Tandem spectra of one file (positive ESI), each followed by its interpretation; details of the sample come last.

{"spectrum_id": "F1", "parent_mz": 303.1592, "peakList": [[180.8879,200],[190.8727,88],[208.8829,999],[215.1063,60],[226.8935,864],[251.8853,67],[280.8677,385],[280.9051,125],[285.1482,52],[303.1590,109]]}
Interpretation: Best ion formula, uncertain: C18H23O4+. The call may need more than this one scan. Much of the strong signal is not assigned to this ion. Observed at 960 s.

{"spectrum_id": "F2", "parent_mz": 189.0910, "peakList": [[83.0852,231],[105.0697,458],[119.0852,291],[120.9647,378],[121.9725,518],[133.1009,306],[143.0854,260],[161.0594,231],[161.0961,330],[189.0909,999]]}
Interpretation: Ion formula C12H13O2+; adduct and structure open. Confidence 1.00. Observed at 967 s.
Assigned peaks: 105.0697: C8H9+ | 119.0852: C9H11+ | 133.1009: C10H13+ | 143.0854: C11H11+ | 161.0594: C10H9O2+ | 161.0961: C11H13O+ | 189.0909: precursor

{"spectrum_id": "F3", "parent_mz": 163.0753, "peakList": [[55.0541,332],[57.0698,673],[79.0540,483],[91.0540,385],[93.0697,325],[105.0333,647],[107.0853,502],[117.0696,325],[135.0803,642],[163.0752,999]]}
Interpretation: Ion formula C10H11O2+; adduct and structure open. Confidence 1.00. Observed at 984 s.
Assigned peaks: 55.0541: C4H7+ | 79.0540: C6H7+ | 91.0540: C7H7+ | 93.0697: C7H9+ | 105.0333: C7H5O+ | 107.0853: C8H11+ | 117.0696: C9H9+ | 135.0803: C9H11O+ | 163.0752: precursor

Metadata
Instrument: Orbitrap Fusion Lumos
Sample: method: positive mode, MS2, Orbitrap Fusion Lumos; material: algal extract mixed with marine dissolved organic matter
Project: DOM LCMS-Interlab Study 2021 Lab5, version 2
